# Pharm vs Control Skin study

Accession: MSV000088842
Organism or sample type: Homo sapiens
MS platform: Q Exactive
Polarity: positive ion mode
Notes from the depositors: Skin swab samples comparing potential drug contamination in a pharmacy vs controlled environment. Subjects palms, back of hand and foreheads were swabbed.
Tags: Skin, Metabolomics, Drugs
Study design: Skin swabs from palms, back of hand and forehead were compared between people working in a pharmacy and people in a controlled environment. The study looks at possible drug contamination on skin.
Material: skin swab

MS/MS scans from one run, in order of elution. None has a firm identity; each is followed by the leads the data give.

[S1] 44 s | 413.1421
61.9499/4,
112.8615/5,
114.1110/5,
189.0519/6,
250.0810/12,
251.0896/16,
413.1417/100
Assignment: Tentatively COc1cc(CC(O)CO)cc(OC)c1OC1OC(CO)C(O)C(O)C1O or a related isomer (C17H26O10, [M+Na]+).
Assigned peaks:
189.0519 C9H10NaO3+
250.0810 C11H15NaO5+•
251.0896 C11H16NaO5+
413.1417 precursor
Structure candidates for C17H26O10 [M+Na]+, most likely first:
COc1cc(CC(O)CO)cc(OC)c1OC1OC(CO)C(O)C(O)C1O (0.59)
something else (0.41)

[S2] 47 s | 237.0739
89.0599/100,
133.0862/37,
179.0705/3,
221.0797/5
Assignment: Low-mass fragments fit 133.0862 C6H13O3+, 89.0599 C4H9O2+. Candidate ion formulas, none certain: C10H14NaO5+, score 0.09. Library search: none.

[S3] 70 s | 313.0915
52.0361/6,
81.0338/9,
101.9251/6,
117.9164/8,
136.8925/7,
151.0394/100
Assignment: Best ion formula, uncertain: C14H17O8+.
Assigned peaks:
81.0338 C5H5O+
151.0394 C8H7O3+

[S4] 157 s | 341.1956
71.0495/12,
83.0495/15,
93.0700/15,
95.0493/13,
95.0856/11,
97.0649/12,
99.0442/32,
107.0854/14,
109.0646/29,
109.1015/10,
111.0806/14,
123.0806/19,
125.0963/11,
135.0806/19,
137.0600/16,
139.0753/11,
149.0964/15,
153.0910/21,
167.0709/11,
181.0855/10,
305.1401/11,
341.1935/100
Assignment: Candidate ion formulas, none certain: C18H29O6+, score 0.78. Assuming C18H29O6+: fragments: 181.0855 C10H13O3+, 167.0709 C9H11O3+, 153.0910 C9H13O2+, 149.0964 C10H13O+, 139.0753 C8H11O2+, 137.0600 C8H9O2+, 135.0806 C9H11O+, 125.0963 C8H13O+, 111.0806 C7H11O+, 109.1015 C8H13+, 109.0646 C7H9O+, 107.0854 C8H11+, 99.0442 C5H7O2+, 97.0649 C6H9O+, 95.0856 C7H11+, 95.0493 C6H7O+, 93.0700 C7H9+, 83.0495 C5H7O+, 71.0495 C4H7O+. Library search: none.

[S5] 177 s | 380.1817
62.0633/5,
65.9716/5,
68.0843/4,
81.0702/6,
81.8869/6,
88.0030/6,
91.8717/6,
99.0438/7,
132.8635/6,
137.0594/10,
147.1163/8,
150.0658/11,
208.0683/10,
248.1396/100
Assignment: Best ion formula, uncertain: C18H26N3O6+.
Assigned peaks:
81.0702 C6H9+
88.0030 C2H2NO3+
99.0438 C5H7O2+
137.0594 C8H9O2+
147.1163 C11H15+
150.0658 C7H8N3O+
248.1396 C13H18N3O2+

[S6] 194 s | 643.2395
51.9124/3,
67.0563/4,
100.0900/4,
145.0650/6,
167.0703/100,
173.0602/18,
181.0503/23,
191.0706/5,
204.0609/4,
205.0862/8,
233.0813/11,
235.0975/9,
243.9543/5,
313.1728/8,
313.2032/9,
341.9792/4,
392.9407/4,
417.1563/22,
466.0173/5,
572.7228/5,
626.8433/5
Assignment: C33H39O13+; most likely C33H38O13 as [M+H]+. No structure assigned. Likely class: Furanoid lignans.
Assigned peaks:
145.0650 C10H9O+
167.0703 C9H11O3+
173.0602 C11H9O2+
181.0503 C9H9O4+
191.0706 C11H11O3+
205.0862 C12H13O3+
233.0813 C13H13O4+
235.0975 C13H15O4+
417.1563 C22H25O8+

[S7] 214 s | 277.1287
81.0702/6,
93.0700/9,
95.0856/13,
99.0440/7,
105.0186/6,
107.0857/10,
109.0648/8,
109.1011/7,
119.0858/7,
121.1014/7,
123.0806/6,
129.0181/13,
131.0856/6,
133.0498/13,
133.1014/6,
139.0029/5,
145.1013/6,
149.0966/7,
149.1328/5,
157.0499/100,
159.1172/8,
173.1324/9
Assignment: Tentatively Triethyl citrate, CCOC(=O)CC(O)(CC(=O)OCC)C(=O)OCC or a related isomer (C12H20O7, [M+H]+).
Assigned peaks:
81.0702 C6H9+
93.0700 C7H9+
95.0856 C7H11+
99.0440 C5H7O2+
105.0186 C3H5O4+
107.0857 C8H11+
109.0648 C7H9O+
109.1011 C8H13+
119.0858 C9H11+
121.1014 C9H13+
129.0181 C5H5O4+
131.0856 C10H11+
133.0498 C5H9O4+
133.1014 C10H13+
145.1013 C11H13+
149.0966 C10H13O+
157.0499 C7H9O4+
Structure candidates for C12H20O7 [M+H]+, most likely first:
Triethyl citrate, CCOC(=O)CC(O)(CC(=O)OCC)C(=O)OCC (0.25)
something else (0.75)

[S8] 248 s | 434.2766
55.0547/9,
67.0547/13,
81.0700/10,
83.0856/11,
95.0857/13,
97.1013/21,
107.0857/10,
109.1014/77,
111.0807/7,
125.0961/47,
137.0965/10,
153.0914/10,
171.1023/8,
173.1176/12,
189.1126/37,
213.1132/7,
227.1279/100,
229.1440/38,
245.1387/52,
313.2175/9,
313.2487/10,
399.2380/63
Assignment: Best ion formula, uncertain: C21H40NO8+.
Assigned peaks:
55.0547 C4H7+
67.0547 C5H7+
81.0700 C6H9+
83.0856 C6H11+
95.0857 C7H11+
97.1013 C7H13+
107.0857 C8H11+
109.1014 C8H13+
111.0807 C7H11O+
125.0961 C8H13O+
137.0965 C9H13O+
153.0914 C9H13O2+
171.1023 C9H15O3+
173.1176 C9H17O3+
189.1126 C9H17O4+
213.1132 C11H17O4+
227.1279 C12H19O4+
229.1440 C12H21O4+
245.1387 C12H21O5+
399.2380 C21H35O7+ loss of H2O + NH3

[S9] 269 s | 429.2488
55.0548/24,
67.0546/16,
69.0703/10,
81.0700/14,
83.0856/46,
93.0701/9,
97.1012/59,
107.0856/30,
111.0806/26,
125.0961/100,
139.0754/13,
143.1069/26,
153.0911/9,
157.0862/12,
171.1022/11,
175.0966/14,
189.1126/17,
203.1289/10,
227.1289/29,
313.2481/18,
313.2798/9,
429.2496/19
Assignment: Candidate ion formulas, none certain: C22H37O8+, score 0.75. Assuming C22H37O8+: peaks explained: 227.1289 C12H19O4+, 203.1289 C10H19O4+, 189.1126 C9H17O4+, 175.0966 C8H15O4+, 171.1022 C9H15O3+, 157.0862 C8H13O3+, 153.0911 C9H13O2+, 143.1069 C8H15O2+, 139.0754 C8H11O2+, 125.0961 C8H13O+, 111.0806 C7H11O+, 107.0856 C8H11+, 97.1012 C7H13+, 93.0701 C7H9+, 83.0856 C6H11+, 81.0700 C6H9+, 69.0703 C5H9+, 67.0546 C5H7+, 55.0548 C4H7+. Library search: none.

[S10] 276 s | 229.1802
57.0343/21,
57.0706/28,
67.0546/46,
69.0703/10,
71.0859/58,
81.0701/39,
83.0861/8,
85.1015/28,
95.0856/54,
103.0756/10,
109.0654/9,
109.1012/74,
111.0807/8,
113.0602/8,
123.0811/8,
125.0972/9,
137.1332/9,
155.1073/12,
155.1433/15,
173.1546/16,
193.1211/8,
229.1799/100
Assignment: A weak lead: MG 10:0, C13H26O4, [M+H-H2O]+.
Assigned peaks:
57.0343 C3H5O+
57.0706 C4H9+
67.0546 C5H7+
69.0703 C5H9+
71.0859 C5H11+
81.0701 C6H9+
83.0861 C6H11+
85.1015 C6H13+
95.0856 C7H11+
103.0756 C5H11O2+
109.0654 C7H9O+
109.1012 C8H13+
111.0807 C7H11O+
113.0602 C6H9O2+
125.0972 C8H13O+
137.1332 C10H17+ loss of C3H8O3
155.1073 C9H15O2+ loss of C4H10O
155.1433 C10H19O+ loss of C3H6O2
173.1546 C10H21O2+ loss of C3H4O
229.1799 precursor

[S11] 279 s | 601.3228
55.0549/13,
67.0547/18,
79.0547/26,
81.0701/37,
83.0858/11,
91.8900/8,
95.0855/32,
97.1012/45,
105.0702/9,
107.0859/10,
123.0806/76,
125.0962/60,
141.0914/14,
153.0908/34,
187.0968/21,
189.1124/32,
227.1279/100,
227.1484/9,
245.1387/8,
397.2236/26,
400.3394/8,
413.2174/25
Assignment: C30H49O12+; most likely C30H48O12 as [M+H]+. No structure assigned.
Assigned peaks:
55.0549 C4H7+
67.0547 C5H7+
79.0547 C6H7+
81.0701 C6H9+
83.0858 C6H11+
95.0855 C7H11+
97.1012 C7H13+
105.0702 C8H9+
107.0859 C8H11+
125.0962 C8H13O+
141.0914 C8H13O2+
153.0908 C9H13O2+
187.0968 C9H15O4+
189.1124 C9H17O4+
227.1279 C12H19O4+
245.1387 C12H21O5+
397.2236 C21H33O7+
413.2174 C21H33O8+

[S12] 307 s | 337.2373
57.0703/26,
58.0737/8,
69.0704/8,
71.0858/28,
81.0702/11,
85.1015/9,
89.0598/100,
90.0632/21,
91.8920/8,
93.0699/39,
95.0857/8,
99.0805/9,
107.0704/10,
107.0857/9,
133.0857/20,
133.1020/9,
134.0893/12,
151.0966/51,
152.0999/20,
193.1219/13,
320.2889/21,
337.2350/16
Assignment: Best ion formula, uncertain: C20H33O4+. The call may need more than this one scan.
Assigned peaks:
57.0703 C4H9+
69.0704 C5H9+
71.0858 C5H11+
81.0702 C6H9+
85.1015 C6H13+
93.0699 C7H9+
95.0857 C7H11+
99.0805 C6H11O+
107.0704 C4H11O3+
107.0857 C8H11+
133.1020 C10H13+
151.0966 C6H15O4+
193.1219 C12H17O2+
337.2350 precursor

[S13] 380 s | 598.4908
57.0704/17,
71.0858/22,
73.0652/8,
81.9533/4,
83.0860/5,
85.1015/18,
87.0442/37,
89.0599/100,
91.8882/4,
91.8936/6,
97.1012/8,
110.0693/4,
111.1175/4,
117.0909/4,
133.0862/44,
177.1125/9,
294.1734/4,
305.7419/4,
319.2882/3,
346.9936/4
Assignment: Tentatively CCCCCCCCCCCCCCCOCCOCCOCCOCCOCCOCCOCCOCCO or a related isomer (C31H64O9, [M+NH4]+). Likely class: Organooxygen compounds.
Assigned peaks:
57.0704 C4H9+
71.0858 C5H11+
73.0652 C4H9O+
83.0860 C6H11+
85.1015 C6H13+
87.0442 C4H7O2+
97.1012 C7H13+
111.1175 C8H15+
Structure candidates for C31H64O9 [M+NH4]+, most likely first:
CCCCCCCCCCCCCCCOCCOCCOCCOCCOCCOCCOCCOCCO (0.62)
something else (0.38)
